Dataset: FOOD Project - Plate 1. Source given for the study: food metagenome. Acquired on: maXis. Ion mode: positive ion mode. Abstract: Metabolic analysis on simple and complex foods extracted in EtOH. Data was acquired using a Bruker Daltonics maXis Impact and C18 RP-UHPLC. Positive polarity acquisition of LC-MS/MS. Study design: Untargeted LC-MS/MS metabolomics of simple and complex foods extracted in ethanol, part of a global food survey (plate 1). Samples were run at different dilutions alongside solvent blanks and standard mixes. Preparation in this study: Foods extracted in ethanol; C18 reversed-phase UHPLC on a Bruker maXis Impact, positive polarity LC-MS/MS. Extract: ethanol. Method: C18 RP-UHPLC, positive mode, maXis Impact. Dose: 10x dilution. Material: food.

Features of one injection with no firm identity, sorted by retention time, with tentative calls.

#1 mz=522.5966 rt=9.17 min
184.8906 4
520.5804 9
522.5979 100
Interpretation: Composition C36H76N+; not identified further.

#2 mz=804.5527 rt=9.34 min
86.0990 11
146.9812 72 <C2H5NaO4P+>
147.9843 4
164.9912 8
263.2339 6 <C16H32NaO+>
599.5047 26 <C39H67O4+>
600.5039 13
621.4851 69
622.4855 34
623.4963 8
745.3918 6
745.4797 59 <C41H71NaO8P+>
746.4825 23
747.4874 8
804.5534 100 <C44H80NNaO8P+ (precursor)>
Interpretation: Likely formula C44H80NO8P ([M+Na]+, ion C44H80NNaO8P+). Likely class: Glycerophospholipids. Estimated probability 0.80.

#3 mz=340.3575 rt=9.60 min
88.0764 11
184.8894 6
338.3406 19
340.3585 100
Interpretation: Composition C22H46NO+; not identified further.

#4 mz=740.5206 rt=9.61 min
184.0730 5 <C5H15NO4P+>
306.2782 100 <C20H36NO+>
307.2804 15
337.2722 24 <C21H37O3+>
338.2782 6
738.5090 5
Interpretation: Likely LNAPE 18:2/N-18:2, CCCCCC=CCC=CCCCCCCCC(=O)NCCOP(=O)(O)OCC(O)COC(=O)CCCCCCCC=CCC=CCCCCC or a close isomer (C41H74NO8P, [M+H]+). Estimated probability 0.73.
Structure candidates for C41H74NO8P [M+H]+, most likely first: 0.73 LNAPE 18:2/N-18:2, CCCCCC=CCC=CCCCCCCCC(=O)NCCOP(=O)(O)OCC(O)COC(=O)CCCCCCCC=CCC=CCCCCC; 0.27 something else

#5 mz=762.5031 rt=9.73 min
120.9671 7
184.0738 5
195.0033 6 <C3H9NaO6P+>
337.2773 10 <C24H35N+•>
338.2777 4
426.2373 14 <C20H38NNaO5P+>
457.2323 100 <C21H39NaO7P+>
458.2355 28
459.2383 5
762.5081 21 <C41H74NNaO8P+ (precursor)>
Interpretation: Tentatively LNAPE 18:2/N-18:2, CCCCCC=CCC=CCCCCCCCC(=O)NCCOP(=O)(O)OCC(O)COC(=O)CCCCCCCC=CCC=CCCCCC or a related isomer (C41H74NO8P, [M+Na]+). Estimated probability 0.67.
Structure candidates for C41H74NO8P [M+Na]+, most likely first: 0.67 LNAPE 18:2/N-18:2, CCCCCC=CCC=CCCCCCCCC(=O)NCCOP(=O)(O)OCC(O)COC(=O)CCCCCCCC=CCC=CCCCCC; 0.33 something else

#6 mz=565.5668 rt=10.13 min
281.2933 11
282.2785 87 <C18H36NO+>
283.2838 18
299.3062 25 <C18H39N2O+>
309.3253 11 <C20H41N2+>
310.3105 100 <C20H40NO+>
311.3141 26
327.3360 21 <C20H43N2O+>
328.3406 6
565.5684 10 <C36H73N2O2+ (precursor)>
Interpretation: Likely N-[2-(hexadecanoylamino)ethyl]octadecanamide, CCCCCCCCCCCCCCCCCC(=O)NCCNC(=O)CCCCCCCCCCCCCCC or a close isomer (C36H72N2O2, [M+H]+). Likely class: Fatty Acyls. Estimated probability 0.73.
Structure candidates for C36H72N2O2 [M+H]+, most likely first: 0.73 N-[2-(hexadecanoylamino)ethyl]octadecanamide, CCCCCCCCCCCCCCCCCC(=O)NCCNC(=O)CCCCCCCCCCCCCCC; 0.27 something else

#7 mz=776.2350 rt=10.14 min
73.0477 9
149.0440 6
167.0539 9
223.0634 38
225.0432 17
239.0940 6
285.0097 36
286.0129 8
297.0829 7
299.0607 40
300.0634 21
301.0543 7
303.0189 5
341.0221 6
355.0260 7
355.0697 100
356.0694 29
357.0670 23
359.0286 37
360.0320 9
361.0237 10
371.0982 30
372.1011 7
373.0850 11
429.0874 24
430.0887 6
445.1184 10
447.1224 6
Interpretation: Reads as siloxane background ion. Estimated probability 0.95.

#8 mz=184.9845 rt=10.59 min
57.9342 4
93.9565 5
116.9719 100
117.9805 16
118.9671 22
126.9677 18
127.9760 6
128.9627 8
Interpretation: Reads as inorganic or metal-containing ion. Estimated probability 0.80.
